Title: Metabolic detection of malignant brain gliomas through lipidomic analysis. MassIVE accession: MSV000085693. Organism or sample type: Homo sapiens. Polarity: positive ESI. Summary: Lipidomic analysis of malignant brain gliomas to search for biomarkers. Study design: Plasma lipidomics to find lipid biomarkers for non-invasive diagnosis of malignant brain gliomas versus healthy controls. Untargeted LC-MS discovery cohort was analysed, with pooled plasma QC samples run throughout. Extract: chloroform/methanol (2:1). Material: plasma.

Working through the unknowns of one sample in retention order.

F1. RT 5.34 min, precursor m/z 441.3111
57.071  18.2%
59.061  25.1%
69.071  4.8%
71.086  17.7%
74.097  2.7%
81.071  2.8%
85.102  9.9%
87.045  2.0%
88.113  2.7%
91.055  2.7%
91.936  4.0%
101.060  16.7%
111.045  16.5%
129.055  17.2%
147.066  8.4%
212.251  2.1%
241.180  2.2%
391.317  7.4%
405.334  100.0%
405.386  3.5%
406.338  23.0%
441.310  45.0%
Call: Low-mass fragments fit 111.045 C6H7O2+, 101.060 C5H9O2+, 85.102 C6H13+, 71.086 C5H11+, 59.061 C2H7N2+, 57.071 C4H9+. No formula scored well. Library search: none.

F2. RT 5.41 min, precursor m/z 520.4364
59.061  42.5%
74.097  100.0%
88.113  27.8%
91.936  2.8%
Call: Low-mass fragments fit 88.113 C5H14N+, 74.097 C4H12N+, 59.061 C2H7N2+. No formula scored well. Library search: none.

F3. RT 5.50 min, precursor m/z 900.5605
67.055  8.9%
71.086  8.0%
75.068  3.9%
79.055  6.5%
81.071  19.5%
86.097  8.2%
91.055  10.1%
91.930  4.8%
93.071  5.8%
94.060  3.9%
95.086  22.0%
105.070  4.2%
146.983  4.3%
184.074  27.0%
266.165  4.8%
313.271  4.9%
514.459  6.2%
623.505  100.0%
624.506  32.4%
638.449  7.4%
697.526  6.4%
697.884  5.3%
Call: Ion formula probably C47H83NO13P+. This scan alone may not settle the call. (p = 0.81).
Peaks: 67.055 = C5H7+; 71.086 = C5H11+; 79.055 = C6H7+; 81.071 = C6H9+; 91.055 = C7H7+; 93.071 = C7H9+; 95.086 = C7H11+; 105.070 = C8H9+; 184.074 = C5H15NO4P+; 697.526 = C40H73O9+

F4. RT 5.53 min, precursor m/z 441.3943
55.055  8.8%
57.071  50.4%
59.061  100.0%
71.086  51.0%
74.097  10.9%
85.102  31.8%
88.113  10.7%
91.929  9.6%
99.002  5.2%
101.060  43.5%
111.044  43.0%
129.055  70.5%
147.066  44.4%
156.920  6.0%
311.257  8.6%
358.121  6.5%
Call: C27H53O4+; most likely C27H52O4 as [M+H]+. No structure assigned. Likely class: Fatty Acyls. (p = 0.90).
Peaks: 55.055 = C4H7+; 57.071 = C4H9+; 71.086 = C5H11+; 85.102 = C6H13+; 101.060 = C5H9O2+; 111.044 = C6H7O2+; 129.055 = C6H9O3+; 147.066 = C6H11O4+
Chance of each structure for C27H52O4 [M+H]+: CCCCCCCCCCCCCOC(=O)CCCCC(=O)OCCCCCCCC (in silico): 0.14; not listed: 0.86

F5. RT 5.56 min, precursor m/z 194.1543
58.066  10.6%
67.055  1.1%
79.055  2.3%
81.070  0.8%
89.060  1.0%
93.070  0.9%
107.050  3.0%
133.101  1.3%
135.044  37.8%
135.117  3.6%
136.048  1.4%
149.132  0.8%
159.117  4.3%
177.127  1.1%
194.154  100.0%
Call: C12H20NO+; most likely C12H19NO as [M+H]+. No structure assigned.

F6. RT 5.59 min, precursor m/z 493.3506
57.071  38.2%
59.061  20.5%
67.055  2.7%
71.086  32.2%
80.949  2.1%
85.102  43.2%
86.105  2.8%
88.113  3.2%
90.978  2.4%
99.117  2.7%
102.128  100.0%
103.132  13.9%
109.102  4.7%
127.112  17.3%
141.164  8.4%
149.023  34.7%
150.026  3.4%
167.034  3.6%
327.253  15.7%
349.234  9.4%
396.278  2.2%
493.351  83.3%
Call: The ion is C27H50NaO6+. (p = 0.99).
Peaks: 57.071 = C4H9+; 71.086 = C5H11+; 85.102 = C6H13+; 109.102 = C8H13+; 127.112 = C8H15O+; 141.164 = C10H21+; 149.023 = C8H5O3+; 327.253 = C17H36NaO4+; 493.351 = C27H50NaO6+ (precursor)

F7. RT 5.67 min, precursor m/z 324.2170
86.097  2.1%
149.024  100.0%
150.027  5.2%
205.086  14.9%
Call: [M+NH4]+ of C18H26O4; a weak lead is 2-O-(3-methylbutyl) 1-O-pentyl benzene-1,2-dicarboxylate, CCCCCOC(=O)c1ccccc1C(=O)OCCC(C)C or something close to it. (p = 0.51).
Peaks: 149.024 = C8H5O3+

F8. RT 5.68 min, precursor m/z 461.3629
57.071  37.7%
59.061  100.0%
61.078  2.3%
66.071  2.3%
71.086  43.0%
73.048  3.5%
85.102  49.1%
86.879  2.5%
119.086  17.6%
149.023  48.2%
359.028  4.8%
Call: The ion is C29H49O4+. (p = 0.96).
Peaks: 57.071 = C4H9+; 71.086 = C5H11+; 85.102 = C6H13+; 119.086 = C9H11+; 149.023 = C8H5O3+

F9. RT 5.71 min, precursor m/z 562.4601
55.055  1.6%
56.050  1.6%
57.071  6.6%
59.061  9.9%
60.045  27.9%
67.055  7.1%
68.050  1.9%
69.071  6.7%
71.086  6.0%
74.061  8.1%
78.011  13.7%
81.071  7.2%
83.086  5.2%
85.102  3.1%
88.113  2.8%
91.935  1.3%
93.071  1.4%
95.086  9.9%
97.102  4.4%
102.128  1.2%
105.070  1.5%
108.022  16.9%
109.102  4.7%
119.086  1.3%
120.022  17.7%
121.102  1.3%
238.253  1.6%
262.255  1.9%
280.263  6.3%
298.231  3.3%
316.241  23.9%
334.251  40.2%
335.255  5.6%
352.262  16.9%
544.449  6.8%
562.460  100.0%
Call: Tentative formulas, best first: C31H65NO5P+, score 0.53. Top candidate: [M+H]+ of C31H64NO5P. Under C31H65NO5P+: assigned ions: 544.449 C31H63NO4P+, 352.262 C17H39NO4P+, 334.251 C17H37NO3P+, 262.255 C18H32N+, 238.253 C16H32N+, 109.102 C8H13+, 97.102 C7H13+, 95.086 C7H11+, 88.113 C5H14N+, 85.102 C6H13+, 83.086 C6H11+, 81.071 C6H9+, 74.061 C3H8NO+, 71.086 C5H11+, 69.071 C5H9+, 68.050 C4H6N+, 67.055 C5H7+, 60.045 C2H6NO+, 57.071 C4H9+, 55.055 C4H7+. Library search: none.

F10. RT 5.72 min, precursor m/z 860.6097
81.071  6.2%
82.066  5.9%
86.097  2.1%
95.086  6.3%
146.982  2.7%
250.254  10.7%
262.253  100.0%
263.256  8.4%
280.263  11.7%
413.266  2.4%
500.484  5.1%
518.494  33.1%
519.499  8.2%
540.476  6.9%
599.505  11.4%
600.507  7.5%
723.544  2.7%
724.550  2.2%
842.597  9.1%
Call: A weak lead: Hex2Cer 34:2;O2, C46H85NO13, [M+H]+. (p = 0.77).
Peaks: 81.071 = C6H9+; 82.066 = C5H8N+; 95.086 = C7H11+; 250.254 = C17H32N+; 262.253 = C18H32N+; 280.263 = C18H34NO+; 500.484 = C34H62NO+; 518.494 = C34H64NO2+

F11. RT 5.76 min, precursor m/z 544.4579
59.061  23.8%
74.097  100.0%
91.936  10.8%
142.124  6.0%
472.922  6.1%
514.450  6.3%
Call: The ion is C31H62NO6+. Likely class: Glycerolipids. This scan alone may not settle the call. (p = 0.97).
Peaks: 514.450 = C30H60NO5+

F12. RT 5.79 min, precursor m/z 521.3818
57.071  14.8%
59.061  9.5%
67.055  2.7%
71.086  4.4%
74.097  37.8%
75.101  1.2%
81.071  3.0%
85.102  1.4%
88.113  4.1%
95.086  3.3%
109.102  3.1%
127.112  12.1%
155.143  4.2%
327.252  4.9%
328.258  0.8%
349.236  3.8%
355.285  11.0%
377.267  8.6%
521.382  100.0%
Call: The ion is C29H54NaO6+. Likely class: Glycerolipids. (p = 0.99).
Peaks: 57.071 = C4H9+; 67.055 = C5H7+; 71.086 = C5H11+; 81.071 = C6H9+; 95.086 = C7H11+; 109.102 = C8H13+; 127.112 = C8H15O+; 155.143 = C10H19O+; 327.252 = C17H36NaO4+; 349.236 = C19H34NaO4+; 377.267 = C21H38NaO4+; 521.382 = C29H54NaO6+ (precursor)

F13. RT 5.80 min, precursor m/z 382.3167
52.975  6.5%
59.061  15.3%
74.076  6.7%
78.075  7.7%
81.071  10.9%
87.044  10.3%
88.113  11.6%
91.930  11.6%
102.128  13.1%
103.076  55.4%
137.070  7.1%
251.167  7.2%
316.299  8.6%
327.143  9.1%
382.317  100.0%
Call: Low-mass fragments fit 103.076 C5H11O2+, 102.128 C6H16N+, 88.113 C5H14N+, 87.044 C4H7O2+, 81.071 C6H9+, 59.061 C2H7N2+. No formula scored well. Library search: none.

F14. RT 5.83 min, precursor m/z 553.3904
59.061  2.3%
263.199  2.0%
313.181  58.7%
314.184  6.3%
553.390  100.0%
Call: C30H58NaO5S+; most likely C30H58O5S as [M+Na]+. No structure assigned. (p = 0.71).
Peaks: 313.181 = C15H30NaO3S+; 553.390 = C30H58NaO5S+ (precursor)
Chance of each structure for C30H58O5S [M+Na]+: Didodecyl 3,3'-sulphinylbispropionate, CCCCCCCCCCCCOC(=O)CC[S+]([O-])CCC(=O)OCCCCCCCCCCCC: 0.37; not listed: 0.63

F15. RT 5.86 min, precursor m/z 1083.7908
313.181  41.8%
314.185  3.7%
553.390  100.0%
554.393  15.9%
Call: The ion is C60H116NaO10S2+. This ion alone may not settle the call. Much of the strong signal is not assigned to this ion.

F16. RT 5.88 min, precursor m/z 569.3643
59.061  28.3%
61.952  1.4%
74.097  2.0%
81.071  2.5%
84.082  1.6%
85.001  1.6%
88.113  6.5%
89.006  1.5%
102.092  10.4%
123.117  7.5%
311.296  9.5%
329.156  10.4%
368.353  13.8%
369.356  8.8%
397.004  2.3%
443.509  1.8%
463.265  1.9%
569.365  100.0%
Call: The ion is C30H58KO5S+. This ion alone may not settle the call.
